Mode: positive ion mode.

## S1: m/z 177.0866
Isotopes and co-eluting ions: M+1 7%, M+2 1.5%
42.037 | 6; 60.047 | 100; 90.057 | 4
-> Best ion formula, uncertain: C6H13N2O4+. Another ion of the same compound would help confirm this. Much of the strong signal is not assigned to this ion. Retention 1.4 min.

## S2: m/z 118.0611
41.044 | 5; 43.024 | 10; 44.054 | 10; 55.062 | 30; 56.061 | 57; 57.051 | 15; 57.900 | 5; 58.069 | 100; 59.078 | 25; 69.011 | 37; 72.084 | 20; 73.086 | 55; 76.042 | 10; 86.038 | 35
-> Best ion formula, uncertain: C3H8N3O2+. The call may need more than this one scan. Much of the strong signal is not assigned to this ion. Retention 1.4 min.

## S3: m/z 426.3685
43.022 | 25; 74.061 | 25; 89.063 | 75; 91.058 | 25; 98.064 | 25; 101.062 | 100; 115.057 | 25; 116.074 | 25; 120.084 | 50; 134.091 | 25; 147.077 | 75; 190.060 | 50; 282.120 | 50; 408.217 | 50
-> By mass alone: 147.077 C5H11N2O3+, 101.062 C5H9O2+, 74.061 C3H8NO+. No confident formula. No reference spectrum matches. Retention 1.3 min.

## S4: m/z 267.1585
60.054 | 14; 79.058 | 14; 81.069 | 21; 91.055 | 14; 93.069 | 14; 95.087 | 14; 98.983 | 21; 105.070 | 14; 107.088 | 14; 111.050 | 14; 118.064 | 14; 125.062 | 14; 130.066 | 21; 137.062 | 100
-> Likely formula C15H22O4 ([M+H]+, ion C15H23O4+). Retention 1.5 min.
Fragment ions: 137.062 C8H9O2+ loss of C7H14O2; 125.062 C7H9O2+ loss of C8H14O2; 107.088 C8H11+ loss of C7H12O4; 105.070 C8H9+ loss of C7H14O4; 95.087 C7H11+ loss of C8H12O4; 93.069 C7H9+ loss of C8H14O4; 91.055 C7H7+ loss of C8H16O4; 81.069 C6H9+ loss of C9H14O4

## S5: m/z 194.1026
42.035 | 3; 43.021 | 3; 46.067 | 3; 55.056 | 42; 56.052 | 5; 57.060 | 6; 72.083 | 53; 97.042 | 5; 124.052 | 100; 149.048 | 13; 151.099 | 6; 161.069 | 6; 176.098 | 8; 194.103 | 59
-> By mass alone: 72.083 C4H10N+, 55.056 C4H7+. Candidate ion formulas, none certain: C7H16NO5+ (63% of fragment height). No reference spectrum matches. Retention 1.4 min.

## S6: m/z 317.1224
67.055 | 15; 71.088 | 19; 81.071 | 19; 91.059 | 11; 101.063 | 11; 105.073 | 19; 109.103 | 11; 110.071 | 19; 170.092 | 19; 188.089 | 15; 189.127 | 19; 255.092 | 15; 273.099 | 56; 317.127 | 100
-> By mass alone: 109.103 C8H13+, 81.071 C6H9+, 71.088 C5H11+, 67.055 C5H7+. No confident formula. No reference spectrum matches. Retention 1.5 min.

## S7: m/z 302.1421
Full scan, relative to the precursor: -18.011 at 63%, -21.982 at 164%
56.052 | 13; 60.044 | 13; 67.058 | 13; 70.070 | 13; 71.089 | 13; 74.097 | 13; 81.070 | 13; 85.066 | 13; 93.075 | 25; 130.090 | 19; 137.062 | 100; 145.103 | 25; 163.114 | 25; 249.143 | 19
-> By mass alone: 145.103 C11H13+, 74.097 C4H12N+, 60.044 C2H6NO+. No confident formula. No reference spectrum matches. Retention 1.5 min.

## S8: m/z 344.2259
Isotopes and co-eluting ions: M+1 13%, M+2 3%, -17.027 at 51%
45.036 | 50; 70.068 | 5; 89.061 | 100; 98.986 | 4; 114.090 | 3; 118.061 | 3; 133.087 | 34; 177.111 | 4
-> Best ion formula, uncertain: C14H34NO8+. The call may need more than this one scan. Retention 1.3 min.
Fragment ions: 133.087 C6H13O3+; 89.061 C4H9O2+
Structure candidates for C14H30O8 [M+NH4]+, most likely first: heptaethylene glycol, OCCOCCOCCOCCOCCOCCOCCO, p=0.42; none of these, p=0.58

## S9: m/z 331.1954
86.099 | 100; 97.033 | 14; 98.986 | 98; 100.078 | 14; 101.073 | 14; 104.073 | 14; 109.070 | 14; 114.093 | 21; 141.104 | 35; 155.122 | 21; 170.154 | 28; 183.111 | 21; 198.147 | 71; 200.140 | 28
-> By mass alone: 101.073 C4H9N2O+, 100.078 C5H10NO+, 86.099 C5H12N+. No confident formula. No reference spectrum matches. Retention 1.4 min.

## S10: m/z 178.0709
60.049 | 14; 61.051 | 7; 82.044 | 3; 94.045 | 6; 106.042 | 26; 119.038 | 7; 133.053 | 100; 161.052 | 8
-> No confident formula. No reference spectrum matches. Retention 1.5 min.

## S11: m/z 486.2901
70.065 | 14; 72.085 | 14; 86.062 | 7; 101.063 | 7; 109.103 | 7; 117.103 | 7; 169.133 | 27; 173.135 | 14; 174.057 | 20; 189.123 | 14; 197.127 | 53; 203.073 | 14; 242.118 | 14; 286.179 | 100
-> Best ion formula, uncertain: C22H40N5O7+. Retention 1.5 min.
Fragment ions: 286.179 C13H24N3O4+; 203.073 C12H11O3+; 197.127 C5H17N4O4+; 174.057 C10H8NO2+; 173.135 C13H17+; 117.103 C5H13N2O+; 109.103 C8H13+; 86.062 C4H8NO+; 70.065 C4H8N+
Structure candidates for C22H39N5O7 [M+H]+, most likely first: CC(NC(=O)C(NC(=O)C1CCCN1C(=O)C(NC(=O)C(N)C(C)O)C(C)C)C(C)C)C(=O)O (in silico), p=0.11; none of these, p=0.89

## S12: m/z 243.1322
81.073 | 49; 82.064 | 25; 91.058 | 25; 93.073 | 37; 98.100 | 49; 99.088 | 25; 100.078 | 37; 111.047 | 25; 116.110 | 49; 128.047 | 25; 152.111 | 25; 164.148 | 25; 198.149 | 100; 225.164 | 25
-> By mass alone: 100.078 C5H10NO+. No confident formula. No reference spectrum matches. Retention 1.5 min.

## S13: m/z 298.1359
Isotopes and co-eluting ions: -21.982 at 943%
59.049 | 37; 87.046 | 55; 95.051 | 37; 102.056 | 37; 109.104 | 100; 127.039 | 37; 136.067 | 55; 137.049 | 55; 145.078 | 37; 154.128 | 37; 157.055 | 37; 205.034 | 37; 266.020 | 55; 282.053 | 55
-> The ion is C11H21N3NaO5+. Another ion of the same compound would help confirm this. Much of the strong signal is not assigned to this ion. Retention 1.4 min.

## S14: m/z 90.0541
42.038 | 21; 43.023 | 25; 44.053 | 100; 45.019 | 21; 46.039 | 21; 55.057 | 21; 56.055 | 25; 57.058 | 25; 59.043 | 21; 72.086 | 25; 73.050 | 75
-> Best ion formula, uncertain: C3H8NO2+. Much of the strong signal is not assigned to this ion. Retention 1.3 min.

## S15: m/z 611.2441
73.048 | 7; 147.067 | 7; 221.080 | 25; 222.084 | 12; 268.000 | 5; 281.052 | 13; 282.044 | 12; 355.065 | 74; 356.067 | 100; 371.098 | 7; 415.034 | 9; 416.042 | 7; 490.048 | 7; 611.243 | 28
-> Likely siloxane background ion. Retention 1.3 min.

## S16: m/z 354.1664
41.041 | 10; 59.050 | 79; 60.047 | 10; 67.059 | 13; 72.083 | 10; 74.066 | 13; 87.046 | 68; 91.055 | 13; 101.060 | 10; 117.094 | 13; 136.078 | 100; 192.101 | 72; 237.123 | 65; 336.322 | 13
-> By mass alone: 87.046 C4H7O2+, 72.083 C4H10N+, 59.050 C3H7O+. Candidate ion formulas, none certain: C14H29NO7P+ (65% of fragment height). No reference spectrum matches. Retention 1.4 min.

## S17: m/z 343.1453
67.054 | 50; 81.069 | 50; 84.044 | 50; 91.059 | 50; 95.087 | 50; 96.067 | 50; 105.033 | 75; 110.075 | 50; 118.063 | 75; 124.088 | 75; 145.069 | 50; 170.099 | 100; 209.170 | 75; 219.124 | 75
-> By mass alone: 95.087 C7H11+. No confident formula. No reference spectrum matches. Retention 1.4 min.

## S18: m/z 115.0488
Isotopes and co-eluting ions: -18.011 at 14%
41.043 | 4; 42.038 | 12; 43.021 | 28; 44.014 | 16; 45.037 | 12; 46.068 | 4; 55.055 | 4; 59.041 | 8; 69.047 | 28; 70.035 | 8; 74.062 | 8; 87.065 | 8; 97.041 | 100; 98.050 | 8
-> Candidate ion formulas, none certain: C4H7N2O2+ (31% of fragment height). Top candidate: [M+H]+ of C4H6N2O2. Assuming C4H7N2O2+: assigned ions: 97.041 C4H5N2O+, 44.014 CH2NO+. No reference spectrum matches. Retention 1.3 min.

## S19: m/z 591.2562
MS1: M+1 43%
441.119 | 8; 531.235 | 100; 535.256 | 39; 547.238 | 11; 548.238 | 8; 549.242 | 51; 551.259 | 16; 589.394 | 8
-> Candidate ion formulas, none certain: C22H43N2O16+ (93% of fragment height). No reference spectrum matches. Retention 1.5 min.

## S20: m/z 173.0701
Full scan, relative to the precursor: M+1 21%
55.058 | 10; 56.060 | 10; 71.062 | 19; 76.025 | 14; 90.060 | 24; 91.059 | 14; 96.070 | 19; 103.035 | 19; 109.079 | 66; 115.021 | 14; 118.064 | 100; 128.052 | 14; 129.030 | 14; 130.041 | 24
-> Best ion formula, uncertain: C10H9N2O+. The call may need more than this one scan. Much of the strong signal is not assigned to this ion. Retention 1.3 min.

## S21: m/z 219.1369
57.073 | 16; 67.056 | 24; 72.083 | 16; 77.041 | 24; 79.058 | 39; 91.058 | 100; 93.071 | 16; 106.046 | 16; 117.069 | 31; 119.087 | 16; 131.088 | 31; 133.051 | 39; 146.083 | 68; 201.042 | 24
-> Best ion formula, uncertain: C14H19O2+. The call may need more than this one scan. Much of the strong signal is not assigned to this ion. Retention 1.5 min.

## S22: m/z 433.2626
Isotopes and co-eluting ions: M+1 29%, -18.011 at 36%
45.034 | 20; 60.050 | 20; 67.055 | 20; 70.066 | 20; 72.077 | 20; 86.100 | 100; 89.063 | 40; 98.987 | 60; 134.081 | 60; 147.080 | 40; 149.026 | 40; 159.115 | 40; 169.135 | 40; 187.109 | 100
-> By mass alone: 134.081 C5H12NO3+, 70.066 C4H8N+, 67.055 C5H7+, 45.034 C2H5O+. No confident formula. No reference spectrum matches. Retention 1.3 min.

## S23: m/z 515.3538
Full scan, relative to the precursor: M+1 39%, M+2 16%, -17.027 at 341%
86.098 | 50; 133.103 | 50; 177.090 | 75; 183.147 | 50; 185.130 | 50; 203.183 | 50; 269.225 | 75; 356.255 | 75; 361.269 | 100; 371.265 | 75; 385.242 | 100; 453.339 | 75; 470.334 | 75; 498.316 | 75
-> By mass alone: 133.103 C10H13+, 86.098 C5H12N+. No confident formula. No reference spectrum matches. Retention 1.4 min.

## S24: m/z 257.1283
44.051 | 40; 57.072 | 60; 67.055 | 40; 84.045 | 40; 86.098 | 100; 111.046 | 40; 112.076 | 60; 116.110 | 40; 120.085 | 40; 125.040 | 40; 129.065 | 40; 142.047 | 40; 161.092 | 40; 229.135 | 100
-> Precursor loses CO to 229.135, C2H8NO4P to 116.110. By mass alone: 86.098 C5H12N+, 84.045 C4H6NO+, 67.055 C5H7+, 44.051 C2H6N+. No confident formula. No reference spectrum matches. Retention 1.5 min.

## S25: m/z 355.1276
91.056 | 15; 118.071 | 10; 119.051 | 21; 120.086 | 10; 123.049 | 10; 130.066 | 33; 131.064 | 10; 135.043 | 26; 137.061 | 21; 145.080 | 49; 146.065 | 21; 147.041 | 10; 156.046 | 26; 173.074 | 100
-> By mass alone: 130.066 C9H8N+. No confident formula. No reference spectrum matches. Retention 1.4 min.

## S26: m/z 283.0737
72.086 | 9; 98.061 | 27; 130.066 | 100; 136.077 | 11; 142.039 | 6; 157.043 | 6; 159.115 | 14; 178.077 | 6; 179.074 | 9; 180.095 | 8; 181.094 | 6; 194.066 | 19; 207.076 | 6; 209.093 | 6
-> By mass alone: 130.066 C9H8N+. Candidate ion formulas, none certain: C12H15N2O4S+ (73% of fragment height). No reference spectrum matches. Retention 1.4 min.

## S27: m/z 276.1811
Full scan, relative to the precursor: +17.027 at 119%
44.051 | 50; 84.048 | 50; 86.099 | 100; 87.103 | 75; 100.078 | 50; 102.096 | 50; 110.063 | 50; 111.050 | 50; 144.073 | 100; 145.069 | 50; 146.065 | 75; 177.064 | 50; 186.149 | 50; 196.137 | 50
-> Best ion formula, uncertain: C12H24N3O4+. What was isolated is the M+2 isotope of that ion. Retention 1.3 min.

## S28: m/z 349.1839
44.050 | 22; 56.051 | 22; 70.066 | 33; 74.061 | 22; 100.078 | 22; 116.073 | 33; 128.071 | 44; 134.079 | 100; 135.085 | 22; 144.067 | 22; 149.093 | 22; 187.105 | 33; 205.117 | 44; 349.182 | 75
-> By mass alone: 116.073 C5H10NO2+, 100.078 C5H10NO+, 74.061 C3H8NO+, 70.066 C4H8N+, 56.051 C3H6N+, 44.050 C2H6N+. No confident formula. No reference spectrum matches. Retention 1.3 min.

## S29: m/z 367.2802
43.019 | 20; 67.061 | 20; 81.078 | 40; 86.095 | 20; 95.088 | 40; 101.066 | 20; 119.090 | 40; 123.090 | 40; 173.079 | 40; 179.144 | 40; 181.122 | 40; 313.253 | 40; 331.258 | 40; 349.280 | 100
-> Precursor loses 3 H2O to 313.253. By mass alone: 43.019 C2H3O+. No confident formula. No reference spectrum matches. Retention 1.4 min.

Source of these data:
Sample origin: Haliotis discus hannai
MS platform: ABI Sciex 5600 TripleTOF
Study design: Juvenile Pacific abalone were acclimated at 10 °C or 30 °C for 62 days, then exposed to acute 31 °C heat stress. Hepatopancreas metabolomes were compared before and after heat exposure to study metabolic adaptation to heat.
Sample: acclimation: 30 °C for 62 days; material: hepatopancreas; treatment: 31 °C acute heat for 3 hours; method: positive ion mode, HILIC; chromatography: HILIC; Acquity UPLC BEH Amide (100 x 2.1mm, 1.7µm)
Data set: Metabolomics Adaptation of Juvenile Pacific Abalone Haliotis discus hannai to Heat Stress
